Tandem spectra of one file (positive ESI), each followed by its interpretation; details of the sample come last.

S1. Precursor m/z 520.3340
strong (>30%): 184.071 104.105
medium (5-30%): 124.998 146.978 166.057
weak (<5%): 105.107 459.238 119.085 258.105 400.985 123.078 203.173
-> Ion formula C26H51NO7P+; adduct and structure open. Likely class: Glycerophospholipids. A better scan would help confirm this. Estimated probability 0.96. tR 10.2 min. CE 39.
Peak assignments: 184.071 C9H12O4+•

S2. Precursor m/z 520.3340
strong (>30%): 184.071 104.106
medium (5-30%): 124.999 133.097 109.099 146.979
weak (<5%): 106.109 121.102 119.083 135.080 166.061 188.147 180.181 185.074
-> Likely formula C26H50NO7P ([M+H]+, ion C26H51NO7P+). Likely class: Glycerophospholipids. Estimated probability 0.82. tR 10.0 min. CE 39.
Peak assignments: 104.106 C5H14NO+; 109.099 C8H13+; 124.999 C2H6O4P+; 184.071 C9H12O4+•

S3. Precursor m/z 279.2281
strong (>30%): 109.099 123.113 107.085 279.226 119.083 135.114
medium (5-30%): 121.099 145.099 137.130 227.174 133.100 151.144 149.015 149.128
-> By mass alone: 137.130 C10H17+, 121.099 C9H13+, 109.099 C8H13+. tR 10.4 min. CE 20.

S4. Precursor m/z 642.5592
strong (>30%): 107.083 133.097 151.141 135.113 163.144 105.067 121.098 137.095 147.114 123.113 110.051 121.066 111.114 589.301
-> Ion formula probably C38H76NO6+. A better scan would help confirm this. Much of the strong signal is not assigned to this ion. tR 10.5 min. CE 49.

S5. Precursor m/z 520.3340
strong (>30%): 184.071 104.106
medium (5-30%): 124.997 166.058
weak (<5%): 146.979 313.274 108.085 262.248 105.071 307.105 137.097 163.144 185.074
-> Likely formula C26H50NO7P ([M+H]+, ion C26H51NO7P+). Likely class: Glycerophospholipids. A better scan would help confirm this. Estimated probability 0.80. tR 10.4 min. CE 39.
Peak assignments: 104.106 C5H14NO+; 184.071 C5H15NO4P+

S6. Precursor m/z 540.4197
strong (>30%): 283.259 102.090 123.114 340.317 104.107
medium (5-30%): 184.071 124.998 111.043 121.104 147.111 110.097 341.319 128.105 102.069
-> Ion formula probably C31H58NO6+. A better scan would help confirm this. Estimated probability 0.79. tR 9.8 min. CE 41.
Peak assignments: 102.090 C5H12NO+; 104.107 C5H14NO+; 111.043 C6H7O2+; 128.105 C7H14NO+; 184.071 C9H12O4+•; 340.317 C21H42NO2+

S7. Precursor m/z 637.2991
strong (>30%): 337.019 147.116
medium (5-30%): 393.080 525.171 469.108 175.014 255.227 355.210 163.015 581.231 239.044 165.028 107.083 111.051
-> Tentatively Neomycin, NCC1OC(OC2C(CO)OC(OC3C(O)C(N)CC(N)C3OC3OC(CN)C(O)C(O)C3N)C2O)C(N)C(O)C1O or a related isomer (C23H46N6O13, [M+Na]+). A better scan would help confirm this. Estimated probability 0.54. tR 10.4 min. CE 49.
Peak assignments: 111.051 C3H8N2NaO+; 147.116 C11H15+; 165.028 C7H5N2O3+; 255.227 C12H27N6+; 469.108 C11H22N6NaO13+; 525.171 C15H30N6NaO13+; 581.231 C19H38N6NaO13+
Ranked candidates for C23H46N6O13 [M+Na]+: 0.54 Neomycin, NCC1OC(OC2C(CO)OC(OC3C(O)C(N)CC(N)C3OC3OC(CN)C(O)C(O)C3N)C2O)C(N)C(O)C1O; 0.46 not listed

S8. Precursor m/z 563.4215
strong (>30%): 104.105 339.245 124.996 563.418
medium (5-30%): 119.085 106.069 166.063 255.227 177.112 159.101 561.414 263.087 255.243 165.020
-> By mass alone: 159.101 C8H15O3+, 119.085 C9H11+. tR 10.0 min. CE 43.

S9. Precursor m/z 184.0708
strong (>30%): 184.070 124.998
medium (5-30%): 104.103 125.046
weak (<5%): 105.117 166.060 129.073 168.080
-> Neutral losses: C3H9N to 124.998. Tentative formulas, best first: C7H10N3O3+ 0.83. The first would be C7H9N3O3 as [M+H]+. Assuming C7H10N3O3+: fragment formulas: 166.060 C7H8N3O2+, 124.998 C4HN2O3+. tR 9.8 min. CE 12.

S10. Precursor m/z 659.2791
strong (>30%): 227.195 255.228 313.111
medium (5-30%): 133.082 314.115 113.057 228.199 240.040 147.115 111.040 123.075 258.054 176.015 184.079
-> Ion formula probably C33H50NaO8P2+. This ion alone may not settle the call. tR 9.8 min. CE 50.

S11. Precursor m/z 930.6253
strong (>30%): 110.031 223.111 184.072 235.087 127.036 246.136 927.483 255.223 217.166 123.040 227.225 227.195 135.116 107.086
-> By mass alone: 135.116 C10H15+. tR 10.0 min. CE 72.

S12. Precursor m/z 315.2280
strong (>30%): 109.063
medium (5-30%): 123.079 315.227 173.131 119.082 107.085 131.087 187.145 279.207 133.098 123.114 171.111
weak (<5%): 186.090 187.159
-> Tentatively progesterone, CC(=O)C1CCC2C3CCC4=CC(=O)CCC4(C)C3CCC12C or a related isomer (C21H30O2, [M+H]+). Likely class: Steroids and steroid derivatives. A better scan would help confirm this. Estimated probability 0.67. tR 9.9 min. CE 23.
Peak assignments: 107.085 C8H11+; 109.063 C7H9O+; 123.079 C8H11O+; 173.131 C13H17+; 279.207 C21H27+; 315.227 precursor
Ranked candidates for C21H30O2 [M+H]+: 0.47 progesterone, CC(=O)C1CCC2C3CCC4=CC(=O)CCC4(C)C3CCC12C; 0.14 CC(=O)C1CCC2C1CCC1(C)C2CCC2=CC(=O)CCC21C; 0.09 C=C1CCC(O)CC1=CC=C1CCCC2(C)C(C(C)=O)CCC12; 0.05 CC(C)C12CCC3C(CCC4=CC(=O)CCC43C)C1CCC2=O; 0.03 CC(=O)C1CCC2C3CCC4=CCC(=O)CC4(C)C3CCC12C; 0.22 not listed

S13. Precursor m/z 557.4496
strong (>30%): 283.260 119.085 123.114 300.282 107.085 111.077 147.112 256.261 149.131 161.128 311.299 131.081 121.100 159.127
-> Ion formula probably C36H61O4+. A better scan would help confirm this. Much of the strong signal is not assigned to this ion. tR 10.5 min. CE 42.

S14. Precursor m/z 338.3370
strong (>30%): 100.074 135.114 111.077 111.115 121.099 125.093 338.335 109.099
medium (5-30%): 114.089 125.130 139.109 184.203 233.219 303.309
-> Ion formula probably C22H44NO+. A better scan would help confirm this. Much of the strong signal is not assigned to this ion. tR 10.0 min. CE 24.6.

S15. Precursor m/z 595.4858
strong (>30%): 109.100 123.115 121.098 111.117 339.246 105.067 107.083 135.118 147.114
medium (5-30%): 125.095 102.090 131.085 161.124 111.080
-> By mass alone: 131.085 C10H11+, 125.095 C8H13O+, 123.115 C9H15+, 111.080 C7H11O+, 109.100 C8H13+. tR 10.4 min. CE 45.

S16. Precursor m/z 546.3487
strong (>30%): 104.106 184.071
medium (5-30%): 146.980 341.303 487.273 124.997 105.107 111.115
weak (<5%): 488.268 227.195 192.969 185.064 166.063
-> Ion formula probably C26H54NNaO7P+. Likely class: Glycerophospholipids. Estimated probability 0.72. tR 9.8 min. CE 41.
Peak assignments: 104.106 C5H14NO+; 146.980 C2H5NaO4P+; 341.303 C21H41O3+; 487.273 C23H45NaO7P+

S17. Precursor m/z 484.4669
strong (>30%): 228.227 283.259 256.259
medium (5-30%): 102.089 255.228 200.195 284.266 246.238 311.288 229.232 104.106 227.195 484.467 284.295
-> Ion formula probably C30H62NO3+. A better scan would help confirm this. Much of the strong signal is not assigned to this ion. tR 10.5 min. CE 36.

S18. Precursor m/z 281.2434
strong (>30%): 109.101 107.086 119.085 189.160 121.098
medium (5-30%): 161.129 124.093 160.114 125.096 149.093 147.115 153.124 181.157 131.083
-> No confident match or formula. tR 10.5 min. CE 20.

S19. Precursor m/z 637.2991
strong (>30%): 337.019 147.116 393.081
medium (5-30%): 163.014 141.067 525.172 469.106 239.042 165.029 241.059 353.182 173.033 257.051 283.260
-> Ion formula probably C33H51O8P2+. Estimated probability 0.70. tR 10.2 min. CE 49.
Peak assignments: 141.067 C4H14O3P+; 147.116 C11H15+; 163.014 C5H8O4P+; 239.042 C4H17O7P2+; 283.260 C18H35O2+; 393.081 C15H23O8P2+
Ranked candidates for C33H50O8P2 [M+H]+: 0.25 CC(C)(C)c1ccc(OP2(=O)OCC3(CO2)COP(=O)(Oc2ccc(C(C)(C)C)cc2C(C)(C)C)OC3)c(C(C)(C)C)c1; 0.07 CC(C)(C)c1cccc(C(C)(C)C)c1OP1(=O)OCC2(CO1)COP(=O)(Oc1c(C(C)(C)C)cccc1C(C)(C)C)OC2 (in silico); 0.68 not listed

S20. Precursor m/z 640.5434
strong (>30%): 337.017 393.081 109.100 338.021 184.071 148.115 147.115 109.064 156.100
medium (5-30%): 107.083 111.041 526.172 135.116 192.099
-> By mass alone: 135.116 C10H15+, 109.100 C8H13+. tR 10.4 min. CE 49.

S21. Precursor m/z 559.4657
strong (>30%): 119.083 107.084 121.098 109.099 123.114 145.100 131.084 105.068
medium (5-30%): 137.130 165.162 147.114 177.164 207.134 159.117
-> By mass alone: 165.162 C12H21+, 145.100 C11H13+, 131.084 C10H11+, 107.084 C8H11+, 105.068 C8H9+. tR 10.2 min. CE 42.

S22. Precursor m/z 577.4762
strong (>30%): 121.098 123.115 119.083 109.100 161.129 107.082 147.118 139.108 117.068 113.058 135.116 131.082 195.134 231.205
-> By mass alone: 135.116 C10H15+, 117.068 C9H9+, 109.100 C8H13+. tR 10.3 min. CE 44.

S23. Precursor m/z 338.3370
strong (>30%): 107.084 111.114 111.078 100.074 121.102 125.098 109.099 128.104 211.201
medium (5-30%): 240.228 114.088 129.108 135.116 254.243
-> Ion formula C22H44NO+; adduct and structure open. A better scan would help confirm this. Much of the strong signal is not assigned to this ion. tR 10.2 min. CE 24.6.

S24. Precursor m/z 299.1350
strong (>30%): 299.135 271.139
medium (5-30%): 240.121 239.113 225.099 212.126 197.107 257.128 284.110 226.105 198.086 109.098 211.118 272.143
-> Ion formula probably C17H19N2O3+. A better scan would help confirm this. tR 10.3 min. CE 21.

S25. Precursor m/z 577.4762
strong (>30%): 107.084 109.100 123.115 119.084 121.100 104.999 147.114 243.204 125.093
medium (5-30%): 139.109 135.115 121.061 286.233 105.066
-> By mass alone: 135.115 C10H15+, 121.100 C9H13+, 119.084 C9H11+, 109.100 C8H13+, 107.084 C8H11+. tR 10.5 min. CE 44.

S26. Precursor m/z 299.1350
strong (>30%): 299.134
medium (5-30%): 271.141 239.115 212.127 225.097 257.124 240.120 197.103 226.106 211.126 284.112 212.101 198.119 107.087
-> Neutral losses: CO to 271.141, C2H2O to 257.124, C2H4O2 to 239.115. Tentative formulas, best first: C10H24N2O6P+ 0.08. tR 10.0 min. CE 21.

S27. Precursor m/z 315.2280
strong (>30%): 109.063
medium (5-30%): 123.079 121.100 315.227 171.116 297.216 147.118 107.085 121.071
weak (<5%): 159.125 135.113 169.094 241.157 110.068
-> Ion formula probably C21H31O2+. The call may need more than this one scan. Estimated probability 0.69. tR 10.2 min. CE 23.
Peak assignments: 107.085 C8H11+; 109.063 C7H9O+; 121.100 C9H13+; 123.079 C8H11O+; 171.116 C13H15+; 241.157 C17H21O+; 315.227 precursor
Ranked candidates for C21H30O2 [M+H]+: 0.38 progesterone, CC(=O)C1CCC2C3CCC4=CC(=O)CCC4(C)C3CCC12C; 0.05 C=C1CCC(O)CC1=CC=C1CCCC2(C)C(C(C)=O)CCC12; 0.04 CC(=O)C1CCC2C1CCC1(C)C2CCC2=CC(=O)CCC21C; 0.03 CC(C)C12CCC3C(CCC4=CC(=O)CCC43C)C1CCC2=O; 0.50 not listed

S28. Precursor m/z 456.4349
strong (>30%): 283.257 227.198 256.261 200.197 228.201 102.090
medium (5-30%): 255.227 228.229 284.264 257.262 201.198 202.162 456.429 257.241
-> No confident match or formula. tR 10.3 min. CE 34.

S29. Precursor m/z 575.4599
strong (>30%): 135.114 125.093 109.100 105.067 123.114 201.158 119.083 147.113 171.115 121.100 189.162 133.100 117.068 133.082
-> By mass alone: 171.115 C13H15+, 133.100 C10H13+, 121.100 C9H13+, 117.068 C9H9+, 109.100 C8H13+. tR 10.4 min. CE 44.

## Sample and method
Source: Homo sapiens
Acquired on: Agilent 6550 QTOF
Sample metadata: material: follicular fluid; method: RPLC positive mode; sample source: Follicular fluid; fertility status: Control
Project: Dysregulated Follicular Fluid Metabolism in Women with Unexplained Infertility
